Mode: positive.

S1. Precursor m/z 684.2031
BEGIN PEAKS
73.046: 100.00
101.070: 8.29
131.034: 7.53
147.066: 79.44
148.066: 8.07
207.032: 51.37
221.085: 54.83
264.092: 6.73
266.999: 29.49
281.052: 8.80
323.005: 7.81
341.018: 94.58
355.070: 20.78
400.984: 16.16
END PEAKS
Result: Reads as siloxane background ion. Observed at 6.8 min.

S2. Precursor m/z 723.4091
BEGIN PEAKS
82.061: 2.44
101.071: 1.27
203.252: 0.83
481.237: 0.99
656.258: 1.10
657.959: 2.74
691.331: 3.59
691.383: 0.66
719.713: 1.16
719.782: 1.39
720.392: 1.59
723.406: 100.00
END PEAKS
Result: Ion formula probably C40H60NaO10+. A better scan would help confirm this. Observed at 6.6 min.

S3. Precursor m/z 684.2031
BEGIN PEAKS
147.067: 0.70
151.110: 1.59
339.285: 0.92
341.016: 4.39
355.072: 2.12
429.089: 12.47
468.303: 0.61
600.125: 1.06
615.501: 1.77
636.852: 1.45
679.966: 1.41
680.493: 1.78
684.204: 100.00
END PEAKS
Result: Reads as siloxane background ion. A better scan would help confirm this. Observed at 6.6 min.

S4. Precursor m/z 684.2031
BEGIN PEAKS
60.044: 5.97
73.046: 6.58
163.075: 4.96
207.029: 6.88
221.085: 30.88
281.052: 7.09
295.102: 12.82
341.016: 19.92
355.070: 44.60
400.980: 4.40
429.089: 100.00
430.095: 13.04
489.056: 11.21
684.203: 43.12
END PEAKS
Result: Reads as siloxane background ion. Observed at 6.8 min.

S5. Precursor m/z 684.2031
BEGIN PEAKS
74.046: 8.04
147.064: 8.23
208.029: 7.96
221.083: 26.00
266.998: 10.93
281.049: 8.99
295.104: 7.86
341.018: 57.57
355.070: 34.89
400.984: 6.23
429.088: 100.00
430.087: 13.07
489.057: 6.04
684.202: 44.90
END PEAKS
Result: Reads as siloxane background ion. Observed at 6.6 min.

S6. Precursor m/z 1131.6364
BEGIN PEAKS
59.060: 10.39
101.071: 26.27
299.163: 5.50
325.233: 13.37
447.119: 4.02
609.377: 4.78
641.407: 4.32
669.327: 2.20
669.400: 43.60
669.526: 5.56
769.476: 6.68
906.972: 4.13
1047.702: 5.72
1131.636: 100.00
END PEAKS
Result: By mass alone: 101.071 C4H9N2O+, 59.060 C2H7N2+. Observed at 6.7 min.

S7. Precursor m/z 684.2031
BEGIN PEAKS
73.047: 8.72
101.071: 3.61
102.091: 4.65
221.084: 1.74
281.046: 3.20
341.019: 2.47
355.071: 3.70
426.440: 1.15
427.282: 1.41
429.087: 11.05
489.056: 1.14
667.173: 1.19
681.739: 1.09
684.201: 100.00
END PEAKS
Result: Reads as siloxane background ion. A better scan would help confirm this. Observed at 6.8 min.

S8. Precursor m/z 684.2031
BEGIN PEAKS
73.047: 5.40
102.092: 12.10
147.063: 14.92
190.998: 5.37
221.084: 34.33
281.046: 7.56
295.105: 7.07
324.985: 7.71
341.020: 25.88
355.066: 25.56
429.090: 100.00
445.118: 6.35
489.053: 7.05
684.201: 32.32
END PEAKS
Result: Reads as siloxane background ion. Observed at 6.8 min.

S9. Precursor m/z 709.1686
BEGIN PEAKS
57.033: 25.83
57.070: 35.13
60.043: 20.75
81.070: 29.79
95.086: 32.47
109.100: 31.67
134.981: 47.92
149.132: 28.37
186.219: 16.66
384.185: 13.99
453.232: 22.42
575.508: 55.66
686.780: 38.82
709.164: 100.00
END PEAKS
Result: By mass alone: 149.132 C11H17+, 95.086 C7H11+, 81.070 C6H9+, 57.070 C4H9+, 57.033 C3H5O+. Observed at 6.5 min.

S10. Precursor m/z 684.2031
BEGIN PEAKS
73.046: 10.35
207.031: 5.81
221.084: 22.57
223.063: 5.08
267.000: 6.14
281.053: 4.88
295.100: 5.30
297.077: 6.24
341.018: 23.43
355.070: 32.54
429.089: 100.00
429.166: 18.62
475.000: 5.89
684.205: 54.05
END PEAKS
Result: Reads as siloxane background ion. Observed at 6.9 min.

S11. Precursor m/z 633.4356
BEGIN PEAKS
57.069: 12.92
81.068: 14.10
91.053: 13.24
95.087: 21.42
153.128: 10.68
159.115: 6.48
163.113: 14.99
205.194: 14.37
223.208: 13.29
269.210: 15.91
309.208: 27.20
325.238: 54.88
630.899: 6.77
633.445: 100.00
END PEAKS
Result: By mass alone: 153.128 C10H17O+, 57.069 C4H9+. Observed at 6.5 min.

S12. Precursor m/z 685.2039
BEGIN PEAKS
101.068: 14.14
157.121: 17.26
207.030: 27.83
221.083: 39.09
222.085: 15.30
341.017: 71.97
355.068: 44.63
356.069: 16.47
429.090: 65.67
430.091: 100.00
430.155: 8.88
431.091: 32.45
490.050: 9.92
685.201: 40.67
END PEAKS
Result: Reads as siloxane background ion. Observed at 6.8 min.

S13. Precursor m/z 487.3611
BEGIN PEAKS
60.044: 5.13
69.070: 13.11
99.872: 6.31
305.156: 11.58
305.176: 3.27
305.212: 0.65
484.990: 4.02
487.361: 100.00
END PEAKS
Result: Ion formula probably C25H52NaO7+. A better scan would help confirm this. Observed at 6.6 min.
Candidates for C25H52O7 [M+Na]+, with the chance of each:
- CCCCCCCCCCCCCOCCOCCOCCOCCOCCOCCO 0.27
- none of these 0.73
Annotated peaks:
- 487.361 C25H52NaO7+ precursor
- 305.156 C12H26NaO7+
- 69.070 C5H9+

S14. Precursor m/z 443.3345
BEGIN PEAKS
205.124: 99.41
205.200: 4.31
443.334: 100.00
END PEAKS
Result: Ion formula probably C23H48NaO6+. A better scan would help confirm this. Observed at 6.8 min.

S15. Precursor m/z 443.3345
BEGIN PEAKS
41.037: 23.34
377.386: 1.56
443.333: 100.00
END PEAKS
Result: Ion formula probably C23H48NaO6+. A better scan would help confirm this. Observed at 6.9 min.

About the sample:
Organism or sample type: Thapsia garganica
Preparation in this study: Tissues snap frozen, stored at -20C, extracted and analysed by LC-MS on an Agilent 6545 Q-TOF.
Dataset: Thapsia Chemical Defense
MassIVE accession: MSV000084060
